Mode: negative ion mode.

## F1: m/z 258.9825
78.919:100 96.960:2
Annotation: Losses from the precursor: C6H12O6 to 78.919. Best ion formula, uncertain: C6H12BrO6-. Confidence 0.80. CE 30.
Ranked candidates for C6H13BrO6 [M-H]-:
- 1-bromohexane-1,2,3,4,5,6-hexol, OCC(O)C(O)C(O)C(O)C(O)Br, p=0.18
- 3-bromohexane-1,1,1,2,2,3-hexol, CCCC(O)(Br)C(O)(O)C(O)(O)O, p=0.03
- something else, p=0.79

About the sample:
Source given for the study: Homo sapiens
Dataset: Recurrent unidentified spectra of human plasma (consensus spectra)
